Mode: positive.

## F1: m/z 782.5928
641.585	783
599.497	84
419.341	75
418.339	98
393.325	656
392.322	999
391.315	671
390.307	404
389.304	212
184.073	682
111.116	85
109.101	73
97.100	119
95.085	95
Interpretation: Fragments with one fitting formula: 111.116 C8H15+, 109.101 C8H13+, 97.100 C7H13+, 95.085 C7H11+. It comes off at 3634 s.

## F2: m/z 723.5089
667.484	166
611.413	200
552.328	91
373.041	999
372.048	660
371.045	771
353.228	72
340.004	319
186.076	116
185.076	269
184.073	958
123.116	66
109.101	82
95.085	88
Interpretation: Fragments with one fitting formula: 123.116 C9H15+, 109.101 C8H13+, 95.085 C7H11+. It comes off at 3636 s.

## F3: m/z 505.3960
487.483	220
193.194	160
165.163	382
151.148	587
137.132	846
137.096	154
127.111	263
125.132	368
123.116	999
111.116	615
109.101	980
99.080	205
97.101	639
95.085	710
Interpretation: Candidate ion formulas, none certain: C30H53N2O4+ 0.42. Fragments with one fitting formula: 165.163 C12H21+, 151.148 C11H19+, 137.132 C10H17+, 137.096 C9H13O+, 127.111 C8H15O+, 125.132 C9H17+, 123.116 C9H15+, 111.116 C8H15+, 109.101 C8H13+, 99.080 C6H11O+, 97.101 C7H13+, 95.085 C7H11+. It comes off at 3637 s.

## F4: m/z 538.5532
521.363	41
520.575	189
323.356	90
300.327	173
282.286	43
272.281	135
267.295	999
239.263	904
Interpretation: Ion formula C35H72NO2+; adduct and structure open. A better scan would help confirm this. It comes off at 3644 s.

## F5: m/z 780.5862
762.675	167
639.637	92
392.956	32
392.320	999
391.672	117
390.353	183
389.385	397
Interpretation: Ion formula C45H83NO7P+; adduct and structure open. Likely class: Glycerophospholipids. A better scan would help confirm this. (p = 0.98). It comes off at 3645 s.

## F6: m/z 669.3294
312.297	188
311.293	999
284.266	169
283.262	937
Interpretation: Candidate ion formulas, none certain: C30H53O16+ 0.66. If right, neutral C30H52O16, [M+H]+. Assuming C30H53O16+: peaks explained: 311.293 C20H39O2+, 283.262 C18H35O2+. It comes off at 3661 s.

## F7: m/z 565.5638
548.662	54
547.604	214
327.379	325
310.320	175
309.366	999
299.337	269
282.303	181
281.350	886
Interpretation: Ion formula C36H73N2O2+; adduct and structure open. A better scan would help confirm this. Some main peaks are unassigned, so the spectrum may be mixed. It comes off at 3669 s.

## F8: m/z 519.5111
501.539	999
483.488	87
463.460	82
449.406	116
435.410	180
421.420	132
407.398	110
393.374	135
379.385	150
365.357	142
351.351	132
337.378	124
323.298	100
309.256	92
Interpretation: Ion formula probably C35H67O2+. A better scan would help confirm this. Some main peaks are unassigned, so the spectrum may be mixed. It comes off at 3672 s.

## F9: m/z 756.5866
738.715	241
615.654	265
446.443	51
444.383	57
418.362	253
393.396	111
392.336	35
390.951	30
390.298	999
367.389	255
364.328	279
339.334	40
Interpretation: Ion formula probably C43H83NO7P+. A better scan would help confirm this. It comes off at 3685 s.

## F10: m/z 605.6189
265.252	142	C18H33O+
193.194	116	C14H25+
165.163	191	C12H21+
151.147	551	C11H19+
139.148	117	C10H19+
137.132	449	C10H17+
127.111	117	C8H15O+
125.132	329	C9H17+
123.116	686	C9H15+
121.101	123	C9H13+
111.116	800	C8H15+
109.101	999	C8H13+
97.101	775	C7H13+
95.085	623	C7H11+
Interpretation: Ion C41H81O2+, likely [M+H]+ of C41H80O2; structure open. (p = 0.77). It comes off at 3692 s.

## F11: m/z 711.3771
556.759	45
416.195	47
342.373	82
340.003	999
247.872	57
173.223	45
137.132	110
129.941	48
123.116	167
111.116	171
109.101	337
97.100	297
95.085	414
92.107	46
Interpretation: Fragments with one fitting formula: 137.132 C10H17+, 123.116 C9H15+, 111.116 C8H15+, 109.101 C8H13+, 97.100 C7H13+, 95.085 C7H11+. It comes off at 3694 s.

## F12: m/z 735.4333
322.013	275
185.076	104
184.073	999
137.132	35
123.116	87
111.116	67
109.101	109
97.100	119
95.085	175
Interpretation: Fragments with one fitting formula: 123.116 C9H15+, 111.116 C8H15+, 109.101 C8H13+, 97.100 C7H13+, 95.085 C7H11+. It comes off at 3705 s.

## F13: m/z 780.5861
762.694	174
639.678	43
420.358	999	C23H51NO3P+
392.289	174	C20H43NO4P+
389.376	63	C27H49O+
361.323	219
Interpretation: Ion formula C45H83NO7P+; adduct and structure open. Likely class: Glycerophospholipids. A better scan would help confirm this. (p = 0.98). It comes off at 3708 s.

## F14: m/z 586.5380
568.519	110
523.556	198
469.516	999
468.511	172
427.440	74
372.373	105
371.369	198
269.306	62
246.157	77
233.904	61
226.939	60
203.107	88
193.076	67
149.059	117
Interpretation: Ion formula probably C35H72NO5+. A better scan would help confirm this. It comes off at 3709 s.

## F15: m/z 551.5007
551.502	999	precursor
495.264	476
439.201	275
383.139	71
239.236	259	C16H31O+
221.226	56	C16H29+
165.163	41	C12H21+
151.148	55	C11H19+
137.132	116	C10H17+
123.116	235	C9H15+
111.116	62	C8H15+
109.101	354	C8H13+
97.101	169	C7H13+
95.085	511	C7H11+
Interpretation: Ion formula probably C35H67O4+. A better scan would help confirm this. (p = 0.75). It comes off at 3711 s.

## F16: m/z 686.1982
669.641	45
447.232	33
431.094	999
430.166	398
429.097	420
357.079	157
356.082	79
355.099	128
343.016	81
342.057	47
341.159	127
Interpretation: Likely siloxane background ion. A better scan would help confirm this. (p = 0.93). It comes off at 3717 s.

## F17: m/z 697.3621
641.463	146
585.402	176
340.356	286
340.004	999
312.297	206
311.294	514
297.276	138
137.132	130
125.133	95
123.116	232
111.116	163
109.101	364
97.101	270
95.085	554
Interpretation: Fragments with one fitting formula: 137.132 C10H17+, 125.133 C9H17+, 123.116 C9H15+, 111.116 C8H15+, 109.101 C8H13+, 97.101 C7H13+, 95.085 C7H11+. It comes off at 3717 s.

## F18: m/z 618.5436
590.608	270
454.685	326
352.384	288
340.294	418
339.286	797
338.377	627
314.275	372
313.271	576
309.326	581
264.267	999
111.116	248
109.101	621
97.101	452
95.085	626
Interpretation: Ion formula probably C39H72NO4+. A better scan would help confirm this. It comes off at 3728 s.

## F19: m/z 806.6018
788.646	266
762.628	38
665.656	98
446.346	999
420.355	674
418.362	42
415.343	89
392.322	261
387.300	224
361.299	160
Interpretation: Ion formula probably C47H85NO7P+. It comes off at 3732 s.

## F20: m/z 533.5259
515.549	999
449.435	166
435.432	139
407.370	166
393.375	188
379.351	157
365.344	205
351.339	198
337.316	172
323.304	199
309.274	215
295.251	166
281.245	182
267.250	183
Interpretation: Ion formula probably C36H69O2+. Some main peaks are unassigned, so the spectrum may be mixed. It comes off at 3732 s.

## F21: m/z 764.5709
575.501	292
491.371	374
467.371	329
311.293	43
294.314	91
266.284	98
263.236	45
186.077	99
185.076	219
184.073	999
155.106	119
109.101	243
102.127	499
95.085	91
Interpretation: Fragments with one fitting formula: 155.106 C9H15O2+, 109.101 C8H13+, 102.127 C6H16N+, 95.085 C7H11+. It comes off at 3742 s.

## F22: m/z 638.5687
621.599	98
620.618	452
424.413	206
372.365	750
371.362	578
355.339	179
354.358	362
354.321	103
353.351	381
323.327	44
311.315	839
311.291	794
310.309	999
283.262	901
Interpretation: Ion formula C39H76NO5+; adduct and structure open. It comes off at 3743 s.

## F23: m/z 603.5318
603.528	143	precursor
265.269	273
264.268	382
247.241	123	C18H31+
149.132	281	C11H17+
135.116	560	C10H15+
123.116	304	C9H15+
121.101	649	C9H13+
111.116	196	C8H15+
109.101	702	C8H13+
107.085	287	C8H11+
97.101	522	C7H13+
95.085	999	C7H11+
93.069	293	C7H9+
Interpretation: Ion formula probably C39H71O4+. A better scan would help confirm this. (p = 0.84). It comes off at 3750 s.

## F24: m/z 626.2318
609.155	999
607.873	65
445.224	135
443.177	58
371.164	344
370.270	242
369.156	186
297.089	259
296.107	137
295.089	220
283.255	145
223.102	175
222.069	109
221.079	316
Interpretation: Likely siloxane background ion. A better scan would help confirm this. (p = 0.93). It comes off at 3753 s.

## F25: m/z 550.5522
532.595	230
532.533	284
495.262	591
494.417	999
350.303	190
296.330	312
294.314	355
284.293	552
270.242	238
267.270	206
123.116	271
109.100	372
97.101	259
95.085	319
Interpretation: Ion formula C36H72NO2+; adduct and structure open. It comes off at 3755 s.

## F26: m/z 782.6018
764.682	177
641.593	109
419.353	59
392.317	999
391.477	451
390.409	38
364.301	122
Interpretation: Ion formula C45H85NO7P+; adduct and structure open. Likely class: Glycerophospholipids. A better scan would help confirm this. (p = 0.96). It comes off at 3758 s.

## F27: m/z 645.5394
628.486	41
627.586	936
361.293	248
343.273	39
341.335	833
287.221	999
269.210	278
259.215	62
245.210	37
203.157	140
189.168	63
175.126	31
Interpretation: Ion formula probably C41H73O5+. A better scan would help confirm this. Some main peaks are unassigned, so the spectrum may be mixed. It comes off at 3758 s.

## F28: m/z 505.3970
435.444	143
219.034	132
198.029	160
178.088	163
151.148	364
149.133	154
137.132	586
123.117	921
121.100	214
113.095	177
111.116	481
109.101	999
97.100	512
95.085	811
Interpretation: Candidate ion formulas, none certain: C30H53N2O4+ 0.77. If right, neutral C30H52N2O4, [M+H]+. Assuming C30H53N2O4+: main product ions: 151.148 C11H19+, 137.132 C10H17+, 123.117 C9H15+, 121.100 C9H13+, 113.095 C7H13O+, 111.116 C8H15+, 109.101 C8H13+, 97.100 C7H13+, 95.085 C7H11+. It comes off at 3759 s.

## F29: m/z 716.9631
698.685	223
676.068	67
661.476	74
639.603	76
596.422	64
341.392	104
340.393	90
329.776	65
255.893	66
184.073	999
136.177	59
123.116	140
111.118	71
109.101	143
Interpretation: Fragments with one fitting formula: 123.116 C9H15+, 109.101 C8H13+. It comes off at 3777 s.

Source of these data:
Sample origin: Homo sapiens
MS platform: LTQ Orbitrap Velos
Extract: MPLEx chloroform phase (lipids)
Material: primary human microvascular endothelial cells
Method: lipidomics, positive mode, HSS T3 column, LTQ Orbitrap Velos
Time: 36 h
Treatment: icMERS-CoV infection
Project: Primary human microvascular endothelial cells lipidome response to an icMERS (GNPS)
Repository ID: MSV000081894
